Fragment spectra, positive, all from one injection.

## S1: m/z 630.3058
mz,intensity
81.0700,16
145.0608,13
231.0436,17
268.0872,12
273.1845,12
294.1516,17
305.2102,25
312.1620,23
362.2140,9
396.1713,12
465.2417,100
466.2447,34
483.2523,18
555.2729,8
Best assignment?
Small ions: 145.0608 C5H9N2O3+, 81.0700 C6H9+. Elutes at 227 s.

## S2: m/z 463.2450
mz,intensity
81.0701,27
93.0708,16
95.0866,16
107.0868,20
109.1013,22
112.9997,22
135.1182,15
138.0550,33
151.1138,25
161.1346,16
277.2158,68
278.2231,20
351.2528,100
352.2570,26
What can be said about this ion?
Small ions: 138.0550 C7H8NO2+, 109.1013 C8H13+, 81.0701 C6H9+. Elutes at 230 s.

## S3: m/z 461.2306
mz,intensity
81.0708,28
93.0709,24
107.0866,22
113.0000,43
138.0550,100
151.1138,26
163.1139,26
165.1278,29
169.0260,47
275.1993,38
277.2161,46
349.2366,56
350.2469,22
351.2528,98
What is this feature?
Small ions: 165.1278 C11H17O+, 138.0550 C7H8NO2+. Elutes at 230 s.

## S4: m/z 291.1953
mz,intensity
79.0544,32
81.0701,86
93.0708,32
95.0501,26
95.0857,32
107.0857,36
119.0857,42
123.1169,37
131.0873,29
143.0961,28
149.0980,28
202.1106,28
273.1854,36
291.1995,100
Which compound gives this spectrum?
Formula candidates: C18H27O3+ (41% of fragment height). Under C18H27O3+: peaks explained: 273.1854 C18H25O2+, 123.1169 C9H15+, 119.0857 C9H11+, 107.0857 C8H11+, 95.0857 C7H11+, 95.0501 C6H7O+, 93.0708 C7H9+, 81.0701 C6H9+, 79.0544 C6H7+. Mass differences fit H2O to 273.1854. Elutes at 234 s.

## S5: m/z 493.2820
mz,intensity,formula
98.0964,8,C6H12N+
112.1135,7,
119.0491,10,C8H7O+
120.0584,7,
129.1404,6,
155.1180,19,C8H15N2O+
229.2060,7,
251.0699,12,C16H11O3+
252.0776,5,C14H10N3O2+
265.0856,30,C17H13O3+
266.0891,8,
464.2553,8,C27H34N3O4+
476.2641,6,
493.2806,100,C28H37N4O4+ (precursor)
Which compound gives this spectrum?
Likely formula C28H36N4O4 ([M+H]+, ion C28H37N4O4+). This scan alone may not settle the call. Elutes at 235 s.
Chance of each structure for C28H36N4O4 [M+H]+: O=C1C2c3cc(ccc3OC2c2ccc(O)cc2)C2CC(O)=NCCCN1CCCCNCCCN2 0.30 | O=C1CC2NCCCCNCCCN(CCCN1)C(=O)C1c3cc2ccc3OC1c1ccc(O)cc1 0.07 | O=C1CC2NCCCNCCCCN(CCCN1)C(=O)C=Cc1ccc(O)c(c1)Oc1ccc2cc1 0.06 | O=C1CC2NCCCNCCCCN(CCCN1)C(=O)C1c3c(cccc32)OC1c1ccc(O)cc1 0.05 | not listed 0.52

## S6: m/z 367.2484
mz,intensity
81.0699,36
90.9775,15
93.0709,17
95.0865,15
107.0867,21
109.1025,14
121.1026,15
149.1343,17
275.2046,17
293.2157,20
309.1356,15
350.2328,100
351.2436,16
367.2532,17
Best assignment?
Ion formula C21H35O5+; adduct and structure open. This scan alone may not settle the call. Much of the strong signal is not assigned to this ion. Elutes at 236 s.

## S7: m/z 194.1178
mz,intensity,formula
95.0492,4,C6H7O+
107.0492,4,C7H7O+
110.0600,5,C6H8NO+
113.9636,15,
122.0600,6,C7H8NO+
131.9743,8,
135.0440,54,C8H7O2+
136.0476,5,
139.0629,4,
140.0705,7,C7H10NO2+
150.0550,62,C8H8NO2+
166.0500,7,
178.0499,89,
194.1175,100,C11H16NO2+ (precursor)
Annotation?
Likely formula C11H15NO2 ([M+H]+, ion C11H16NO2+). Elutes at 237 s.

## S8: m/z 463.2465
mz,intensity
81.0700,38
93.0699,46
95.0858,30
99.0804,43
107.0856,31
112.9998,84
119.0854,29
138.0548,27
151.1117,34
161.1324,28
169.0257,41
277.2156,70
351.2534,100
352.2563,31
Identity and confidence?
Formula candidates: C22H40O8P+ (87% of fragment height). Small ions: 161.1324 C12H17+, 151.1117 C10H15O+, 119.0854 C9H11+, 107.0856 C8H11+, 95.0858 C7H11+, 93.0699 C7H9+, 81.0700 C6H9+. Elutes at 238 s.

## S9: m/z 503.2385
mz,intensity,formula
81.0692,3,
93.0691,2,
95.0846,2,
133.1003,3,
134.9817,18,CH5NaO4P+
295.2259,3,
335.2192,6,C18H32NaO4+
373.2353,3,
391.2455,100,C21H36NaO5+
392.2491,29,
393.2535,3,
409.2559,3,
503.2382,28,C22H41NaO9P+ (precursor)
What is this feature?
Ion formula probably C22H41NaO9P+. Elutes at 239 s.

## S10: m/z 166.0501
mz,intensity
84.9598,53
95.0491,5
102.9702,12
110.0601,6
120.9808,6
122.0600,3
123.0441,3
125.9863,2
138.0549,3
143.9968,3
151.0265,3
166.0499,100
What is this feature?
Likely calcium adduct ion: CaC2H12N3O3+. Elutes at 239 s.

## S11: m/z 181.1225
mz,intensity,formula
95.0855,15,C7H11+
107.0855,21,C8H11+
111.0441,100,C6H7O2+
113.9637,81,
125.0598,28,C7H9O2+
131.9742,37,
135.0805,18,C9H11O+
135.1168,19,C10H15+
140.0690,19,
141.9587,13,
145.1012,21,C11H13+
159.9693,19,
163.1118,17,C11H15O+
181.1223,27,C11H17O2+ (precursor)
Annotation?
Likely formula C11H16O2 ([M+H]+, ion C11H17O2+). Elutes at 240 s.

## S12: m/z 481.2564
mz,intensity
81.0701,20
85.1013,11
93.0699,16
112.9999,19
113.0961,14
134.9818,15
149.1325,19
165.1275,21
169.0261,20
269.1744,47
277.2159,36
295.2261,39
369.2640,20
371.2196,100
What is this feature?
Formula candidates: C22H42O9P+ (92% of fragment height); C27H38NaO6+ (92% of fragment height). Top candidate: [M+H]+ of C22H41O9P. Under C22H42O9P+: fragments: 371.2196 C16H36O7P+, 369.2640 C21H37O5+, 295.2261 C18H31O3+, 277.2159 C18H29O2+, 269.1744 C15H25O4+, 169.0261 C4H10O5P+, 165.1275 C11H17O+, 149.1325 C11H17+, 113.0961 C7H13O+, 112.9999 CH6O4P+, 93.0699 C7H9+, 85.1013 C6H13+, 81.0701 C6H9+. Elutes at 241 s.

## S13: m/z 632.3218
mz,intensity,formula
145.0627,21,C8H7N3+•
151.1116,14,C10H15O+
177.0355,9,
181.0633,11,
231.0469,10,
275.2007,13,C18H27O2+
285.1316,7,C18H21OS+
307.2313,29,C16H35O3S+
364.2309,15,C21H34NO2S+
407.2381,14,
467.2575,100,
468.2599,32,
469.2714,8,
485.2678,21,C24H41N2O6S+
Which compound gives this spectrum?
Ion formula probably C29H50N3O10S+. This scan alone may not settle the call. Elutes at 242 s.

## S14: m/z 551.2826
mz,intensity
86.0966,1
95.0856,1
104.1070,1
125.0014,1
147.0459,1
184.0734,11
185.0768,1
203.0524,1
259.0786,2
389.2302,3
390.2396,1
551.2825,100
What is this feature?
Mass differences fit C6H10O5 to 389.2302. Small ions: 104.1070 C5H14NO+, 95.0856 C7H11+, 86.0966 C5H12N+. Elutes at 242 s.

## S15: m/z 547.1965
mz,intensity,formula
91.0543,4,C7H7+
107.0494,4,C7H7O+
119.0492,10,C8H7O+
147.0441,100,C9H7O2+
148.0475,10,
167.0704,6,C9H11O3+
184.0732,6,
229.0856,4,C14H13O3+
231.1013,5,C14H15O3+
291.1013,5,C19H15O3+
351.1224,6,C21H19O5+
368.1253,5,
383.1491,30,C22H23O6+
384.1526,7,
Annotation?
Likely formula C31H30O9 ([M+H]+, ion C31H31O9+). Elutes at 244 s.

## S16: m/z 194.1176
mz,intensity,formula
95.0492,5,C6H7O+
107.0491,4,C7H7O+
110.0600,5,C6H8NO+
113.9637,15,
122.0599,5,C7H8NO+
131.9743,9,
135.0440,51,C8H7O2+
136.0476,5,
139.0630,5,
140.0706,7,C7H10NO2+
150.0551,62,C8H8NO2+
166.0500,7,
178.0499,93,
194.1176,100,C11H16NO2+ (precursor)
Identity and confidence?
Ion formula probably C11H16NO2+. Possibly formed in the source. Elutes at 244 s.

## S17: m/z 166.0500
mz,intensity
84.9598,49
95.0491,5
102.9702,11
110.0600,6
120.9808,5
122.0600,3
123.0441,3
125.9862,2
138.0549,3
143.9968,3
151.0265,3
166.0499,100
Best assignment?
Likely calcium adduct ion: CaC2H12N3O3+. Elutes at 245 s.

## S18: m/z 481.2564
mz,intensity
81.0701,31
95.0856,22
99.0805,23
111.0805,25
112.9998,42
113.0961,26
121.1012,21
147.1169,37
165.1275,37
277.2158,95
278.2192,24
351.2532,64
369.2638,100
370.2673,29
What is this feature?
Small ions: 165.1275 C11H17O+, 147.1169 C11H15+, 121.1012 C9H13+, 113.0961 C7H13O+, 111.0805 C7H11O+, 99.0805 C6H11O+, 95.0856 C7H11+, 81.0701 C6H9+. Elutes at 247 s.

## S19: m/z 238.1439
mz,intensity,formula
109.0647,5,C7H9O+
136.1124,4,
137.0965,4,
178.0506,3,
178.1227,100,C11H16NO+
179.1262,15,
238.1438,88,C13H20NO3+ (precursor)
Identity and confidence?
Likely formula C13H19NO3 ([M+H]+, ion C13H20NO3+). Elutes at 247 s.

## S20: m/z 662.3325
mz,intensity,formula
76.0218,26,C2H6NS+
109.1012,20,C8H13+
137.0962,42,C9H13O+
162.0220,37,C5H8NO3S+
179.0513,49,C8H9N3S+•
231.0437,20,
233.0592,32,
285.1262,22,
348.1996,27,C20H30NO2S+
380.2256,40,C21H34NO3S+
483.2528,47,
515.2786,100,C25H43N2O7S+
516.2811,38,
587.2990,20,C28H47N2O9S+
Which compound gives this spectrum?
Ion formula probably C30H52N3O11S+. Elutes at 247 s.

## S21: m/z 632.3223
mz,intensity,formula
99.0553,35,C4H7N2O+
130.0499,50,C5H8NO3+
131.0453,23,C4H7N2O3+
145.0608,94,C5H9N2O3+
155.0819,21,C7H11N2O2+
177.0330,100,
181.0608,90,C8H9N2O3+
199.0744,26,
256.0929,49,C10H14N3O5+
274.1030,26,C10H16N3O6+
277.2152,41,C18H29O2+
306.0806,21,
322.0701,29,
467.2567,27,C24H39N2O5S+
Best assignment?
Likely formula C29H49N3O10S ([M+H]+, ion C29H50N3O10S+). This scan alone may not settle the call. Elutes at 250 s.

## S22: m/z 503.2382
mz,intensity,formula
81.0708,2,
107.0869,3,
109.1019,3,
119.0862,2,
123.1187,3,
133.1023,2,
134.9834,10,C3H4O4P+
147.0461,10,
176.9943,2,
335.2248,3,
391.2455,100,C21H36NaO5+
392.2492,24,
409.2639,11,
503.2375,40,C22H41NaO9P+ (precursor)
What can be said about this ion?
Ion formula probably C22H41NaO9P+. Elutes at 250 s.

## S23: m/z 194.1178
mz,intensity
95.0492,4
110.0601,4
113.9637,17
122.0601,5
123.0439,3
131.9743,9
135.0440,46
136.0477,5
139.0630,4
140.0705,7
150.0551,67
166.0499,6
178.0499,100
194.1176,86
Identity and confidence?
Ion formula C11H16NO2+; adduct and structure open. Elutes at 250 s.

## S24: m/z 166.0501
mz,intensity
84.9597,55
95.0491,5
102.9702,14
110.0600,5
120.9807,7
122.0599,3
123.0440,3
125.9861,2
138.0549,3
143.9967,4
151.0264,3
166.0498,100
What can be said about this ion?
Likely calcium adduct ion: CaC2H12N3O3+. Elutes at 251 s.

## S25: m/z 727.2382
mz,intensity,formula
119.0494,9,C8H7O+
147.0441,100,C9H7O2+
148.0472,8,
167.0706,12,C9H11O3+
181.0523,8,
245.0806,62,C14H13O4+
246.0841,12,
307.0992,5,
339.1287,8,C13H23O10+
367.1181,12,C21H19O6+
399.1421,12,C22H23O7+
400.1530,6,
417.1608,5,
599.5144,5,
Annotation?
Likely formula C40H38O13 ([M+H]+, ion C40H39O13+). Elutes at 252 s.
Chance of each structure for C40H38O13 [M+H]+: COc1cc(C2OC(c3cc(OC)c(O)c(OC)c3)C(COC(=O)C=Cc3ccc(O)cc3)C2COC(=O)C=Cc2ccc(O)cc2)cc(C=O)c1O 0.10 | not listed 0.90

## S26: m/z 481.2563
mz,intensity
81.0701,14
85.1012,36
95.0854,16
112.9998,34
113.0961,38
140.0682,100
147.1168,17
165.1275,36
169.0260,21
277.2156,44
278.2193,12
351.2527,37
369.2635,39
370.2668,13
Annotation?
Small ions: 165.1275 C11H17O+, 147.1168 C11H15+, 113.0961 C7H13O+, 95.0854 C7H11+, 85.1012 C6H13+, 81.0701 C6H9+. Elutes at 253 s.

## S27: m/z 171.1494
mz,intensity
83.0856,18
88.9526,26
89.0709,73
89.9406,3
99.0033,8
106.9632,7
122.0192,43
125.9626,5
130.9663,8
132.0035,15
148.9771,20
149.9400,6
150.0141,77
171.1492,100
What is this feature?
Ion formula probably C9H19N2O+. This spectrum alone may not be enough to confirm it. Elutes at 253 s.

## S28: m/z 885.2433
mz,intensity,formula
145.0301,21,
147.0461,17,
169.0511,6,
177.0569,58,
199.0365,26,C10H8NaO3+
217.0489,4,C12H9O4+
272.8546,4,
343.0790,95,C16H16NaO7+
344.0878,17,
579.1581,8,C23H31O17+
580.1516,5,
597.1672,17,C23H33O18+
598.1706,5,
885.2422,100,C40H46NaO21+ (precursor)
What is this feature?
[M+Na]+ of C40H46O21; probably COc1cc(C=CC(=O)OCC2OC(COC(C)=O)(OC3OC(COC(C)=O)C(OC(C)=O)C(O)C3OC(C)=O)C(OC(=O)C=Cc3ccc(O)c(OC)c3)C2O)ccc1O or a near isomer. This scan alone may not settle the call. Elutes at 254 s.
Chance of each structure for C40H46O21 [M+Na]+: COc1cc(C=CC(=O)OCC2OC(COC(C)=O)(OC3OC(COC(C)=O)C(OC(C)=O)C(O)C3OC(C)=O)C(OC(=O)C=Cc3ccc(O)c(OC)c3)C2O)ccc1O 0.10 | COc1cc(C=CC(=O)OCC2OC(COC(C)=O)(OC3OC(COC(C)=O)C(OC(C)=O)C(OC(C)=O)C3O)C(OC(=O)C=Cc3ccc(O)c(OC)c3)C2O)ccc1O 0.07 | COc1cc(C=CC(=O)OCC2OC(COC(C)=O)(OC3OC(COC(C)=O)C(O)C(OC(C)=O)C3OC(C)=O)C(OC(=O)C=Cc3ccc(O)c(OC)c3)C2O)ccc1O 0.06 | not listed 0.77

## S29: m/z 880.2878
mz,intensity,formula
81.0343,3,
109.0284,26,C6H5O2+
127.0390,12,C6H7O3+
145.0284,14,C9H5O2+
147.0443,6,C9H7O2+
169.0496,16,C8H9O4+
177.0328,4,
177.0546,100,C10H9O3+
178.0578,10,
285.0798,3,
303.0862,5,C16H15O6+
345.0973,6,C18H17O7+
Annotation?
Tentatively COc1cc(C=CC(=O)OCC2OC(COC(C)=O)(OC3OC(COC(C)=O)C(O)C(OC(C)=O)C3OC(C)=O)C(OC(=O)C=Cc3ccc(O)c(OC)c3)C2O)ccc1O or a related isomer (C40H46O21, [M+NH4]+). Class: Carboxylic acids and derivatives. Elutes at 254 s.
Chance of each structure for C40H46O21 [M+NH4]+: COc1cc(C=CC(=O)OCC2OC(COC(C)=O)(OC3OC(COC(C)=O)C(OC(C)=O)C(O)C3OC(C)=O)C(OC(=O)C=Cc3ccc(O)c(OC)c3)C2O)ccc1O 0.30 | COc1cc(C=CC(=O)OCC2OC(COC(C)=O)(OC3OC(COC(C)=O)C(O)C(OC(C)=O)C3OC(C)=O)C(OC(=O)C=Cc3ccc(O)c(OC)c3)C2O)ccc1O 0.19 | COc1cc(C=CC(=O)OCC2OC(COC(C)=O)(OC3OC(COC(C)=O)C(OC(C)=O)C(OC(C)=O)C3O)C(OC(=O)C=Cc3ccc(O)c(OC)c3)C2O)ccc1O 0.09 | not listed 0.42

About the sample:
Organism or sample type: Zea mays
MS platform: Q-Exactive
Preparation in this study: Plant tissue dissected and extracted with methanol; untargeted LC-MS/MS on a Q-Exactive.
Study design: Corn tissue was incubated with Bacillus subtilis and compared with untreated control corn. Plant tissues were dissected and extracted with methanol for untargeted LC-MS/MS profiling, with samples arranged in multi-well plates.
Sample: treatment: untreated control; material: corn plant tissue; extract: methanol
Title: Corn-Bacillus Interaction V
Tags: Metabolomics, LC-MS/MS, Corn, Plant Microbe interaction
